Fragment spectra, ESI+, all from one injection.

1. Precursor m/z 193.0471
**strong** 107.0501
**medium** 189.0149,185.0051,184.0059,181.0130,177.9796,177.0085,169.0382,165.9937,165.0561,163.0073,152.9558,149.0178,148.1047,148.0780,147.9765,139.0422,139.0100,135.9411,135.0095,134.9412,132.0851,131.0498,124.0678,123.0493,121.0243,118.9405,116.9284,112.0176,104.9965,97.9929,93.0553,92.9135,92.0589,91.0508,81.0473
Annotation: By mass alone: 93.0553 C3H9O3+. RT 69 s.

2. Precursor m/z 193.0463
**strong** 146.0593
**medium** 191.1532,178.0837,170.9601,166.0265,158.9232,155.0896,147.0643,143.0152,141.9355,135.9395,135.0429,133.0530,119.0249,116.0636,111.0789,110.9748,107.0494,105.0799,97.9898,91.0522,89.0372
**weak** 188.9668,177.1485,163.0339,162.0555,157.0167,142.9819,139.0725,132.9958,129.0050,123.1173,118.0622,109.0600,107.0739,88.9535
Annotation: By mass alone: 107.0494 C7H7O+. RT 122 s.

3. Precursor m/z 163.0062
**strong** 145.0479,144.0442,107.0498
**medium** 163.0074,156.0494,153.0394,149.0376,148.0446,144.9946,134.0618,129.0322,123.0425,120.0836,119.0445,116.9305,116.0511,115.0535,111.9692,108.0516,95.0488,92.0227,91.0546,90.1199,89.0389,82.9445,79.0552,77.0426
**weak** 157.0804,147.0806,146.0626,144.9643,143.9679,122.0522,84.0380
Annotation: Precursor loses H2O to 144.9946. RT 67 s.

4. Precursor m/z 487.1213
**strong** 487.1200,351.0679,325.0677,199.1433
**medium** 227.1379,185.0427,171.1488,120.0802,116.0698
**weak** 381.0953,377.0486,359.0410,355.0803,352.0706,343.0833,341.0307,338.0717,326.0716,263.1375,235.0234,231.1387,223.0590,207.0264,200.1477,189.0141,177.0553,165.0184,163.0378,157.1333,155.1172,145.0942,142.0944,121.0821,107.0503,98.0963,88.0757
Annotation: Precursor loses C5H8O4 to 355.0803, C6H10O5 to 325.0677. By mass alone: 120.0802 C8H10N+, 116.0698 C5H10NO2+, 98.0963 C6H12N+. Possible markers: 120.0802 (phenylalanine immonium). RT 204 s.

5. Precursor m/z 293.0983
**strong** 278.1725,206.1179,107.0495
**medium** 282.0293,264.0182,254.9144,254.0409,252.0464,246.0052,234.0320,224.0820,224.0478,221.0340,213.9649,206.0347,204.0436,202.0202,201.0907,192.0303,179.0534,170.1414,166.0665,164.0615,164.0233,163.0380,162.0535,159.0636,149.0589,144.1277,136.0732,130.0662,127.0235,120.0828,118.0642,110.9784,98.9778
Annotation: By mass alone: 118.0642 C8H8N+, 107.0495 C7H7O+. RT 113 s.

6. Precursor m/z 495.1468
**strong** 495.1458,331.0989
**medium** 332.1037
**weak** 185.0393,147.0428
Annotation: [M+Na]+ of C21H28O12; a weak lead is CC1OC(OCC2OC(OC(=O)C=Cc3ccc(O)cc3)C(O)C(O)C2O)C(O)C(O)C1O or something close to it. RT 160 s.
Structure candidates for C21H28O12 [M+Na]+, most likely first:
  CC1OC(OCC2OC(OC(=O)C=Cc3ccc(O)cc3)C(O)C(O)C2O)C(O)C(O)C1O: 0.31
  none of these: 0.69

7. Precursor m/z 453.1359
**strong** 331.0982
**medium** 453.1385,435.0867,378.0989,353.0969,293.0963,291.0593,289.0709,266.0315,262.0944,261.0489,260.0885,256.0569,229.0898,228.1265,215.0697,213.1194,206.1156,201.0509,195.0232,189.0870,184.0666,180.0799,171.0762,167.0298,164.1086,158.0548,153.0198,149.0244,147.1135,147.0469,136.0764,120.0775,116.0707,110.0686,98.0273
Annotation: By mass alone: 171.0762 C7H11N2O3+, 136.0764 C8H10NO+, 116.0707 C5H10NO2+. Possible markers: 136.0764 (tyrosine immonium). RT 162 s.

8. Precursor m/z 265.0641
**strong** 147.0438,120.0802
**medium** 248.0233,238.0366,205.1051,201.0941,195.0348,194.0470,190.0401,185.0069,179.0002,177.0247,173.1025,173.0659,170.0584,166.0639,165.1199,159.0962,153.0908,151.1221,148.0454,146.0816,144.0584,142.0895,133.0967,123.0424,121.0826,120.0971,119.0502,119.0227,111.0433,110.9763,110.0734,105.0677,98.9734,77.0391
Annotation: Ion formula probably C12H13N2O3S+. RT 160 s.

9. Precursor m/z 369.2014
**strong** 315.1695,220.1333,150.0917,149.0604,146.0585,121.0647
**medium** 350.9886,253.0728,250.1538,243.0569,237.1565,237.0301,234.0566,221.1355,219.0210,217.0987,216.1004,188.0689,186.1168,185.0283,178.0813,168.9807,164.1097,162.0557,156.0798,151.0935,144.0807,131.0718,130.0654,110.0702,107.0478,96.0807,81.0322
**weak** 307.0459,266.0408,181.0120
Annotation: Precursor loses 3 H2O to 315.1695. By mass alone: 150.0917 C9H12NO+, 144.0807 C10H10N+, 130.0654 C9H8N+. Possible markers: 130.0654 (indole methylene). RT 58 s.

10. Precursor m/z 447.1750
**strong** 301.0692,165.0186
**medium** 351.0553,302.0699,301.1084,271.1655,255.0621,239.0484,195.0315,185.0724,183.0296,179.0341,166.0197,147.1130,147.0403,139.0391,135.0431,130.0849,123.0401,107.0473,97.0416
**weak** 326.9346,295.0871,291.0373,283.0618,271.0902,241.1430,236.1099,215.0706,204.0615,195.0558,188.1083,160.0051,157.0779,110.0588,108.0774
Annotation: By mass alone: 139.0391 C7H7O3+. RT 116 s.

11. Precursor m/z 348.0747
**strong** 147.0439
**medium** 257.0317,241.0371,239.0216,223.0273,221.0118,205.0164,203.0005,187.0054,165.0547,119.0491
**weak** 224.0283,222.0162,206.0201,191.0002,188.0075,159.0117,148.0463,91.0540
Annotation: Formula candidates: C13H18NO8S+ (90% of fragment height). By mass alone: 91.0540 C7H7+. RT 171 s.

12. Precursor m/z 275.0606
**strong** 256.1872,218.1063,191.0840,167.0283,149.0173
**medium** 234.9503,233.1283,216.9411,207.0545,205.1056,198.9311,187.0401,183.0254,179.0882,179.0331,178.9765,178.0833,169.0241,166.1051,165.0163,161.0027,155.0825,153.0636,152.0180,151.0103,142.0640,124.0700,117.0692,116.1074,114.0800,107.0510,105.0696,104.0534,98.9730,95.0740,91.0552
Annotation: By mass alone: 169.0241 C6H5N2O4+. RT 68 s.

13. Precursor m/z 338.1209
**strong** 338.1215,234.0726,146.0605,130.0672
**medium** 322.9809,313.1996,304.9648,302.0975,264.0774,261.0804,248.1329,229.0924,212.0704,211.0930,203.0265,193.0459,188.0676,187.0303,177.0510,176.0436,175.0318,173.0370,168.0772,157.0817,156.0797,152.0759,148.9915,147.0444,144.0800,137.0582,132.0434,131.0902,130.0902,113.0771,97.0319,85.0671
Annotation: By mass alone: 144.0800 C10H10N+. RT 74 s.

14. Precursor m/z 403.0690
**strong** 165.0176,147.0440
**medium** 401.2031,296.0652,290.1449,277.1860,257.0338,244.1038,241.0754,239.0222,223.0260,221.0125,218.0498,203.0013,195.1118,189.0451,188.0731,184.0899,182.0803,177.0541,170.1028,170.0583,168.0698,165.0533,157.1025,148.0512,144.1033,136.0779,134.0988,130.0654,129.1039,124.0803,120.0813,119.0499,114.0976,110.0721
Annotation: Ion formula probably C19H16ClN2O6+. RT 171 s.
Structure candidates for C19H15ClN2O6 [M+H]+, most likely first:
  O=C(COCc1cc(-c2ccc3c(c2)OCO3)on1)Nc1cc(Cl)ccc1O: 0.10
  none of these: 0.90

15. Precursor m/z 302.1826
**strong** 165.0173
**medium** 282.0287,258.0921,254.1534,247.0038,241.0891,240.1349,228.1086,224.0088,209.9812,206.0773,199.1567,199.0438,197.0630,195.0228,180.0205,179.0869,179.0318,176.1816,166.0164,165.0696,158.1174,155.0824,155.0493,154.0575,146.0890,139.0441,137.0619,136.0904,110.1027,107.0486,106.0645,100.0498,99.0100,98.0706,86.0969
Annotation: By mass alone: 106.0645 C7H8N+, 100.0498 C3H6N3O+, 98.0706 C4H8N3+. RT 119 s.

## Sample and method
Organism or sample type: Mus musculus
MS platform: maXis
Study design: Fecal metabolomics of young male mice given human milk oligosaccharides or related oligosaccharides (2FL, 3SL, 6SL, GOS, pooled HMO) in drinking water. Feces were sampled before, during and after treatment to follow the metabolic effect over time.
Sample metadata: treatment stage: Treatment; material: feces; time: day of treatment: d2; treatment: GOS in drinking water; method: C18 reverse phase, positive ESI LC-MS/MS
Tags: Metabolomics
Accession: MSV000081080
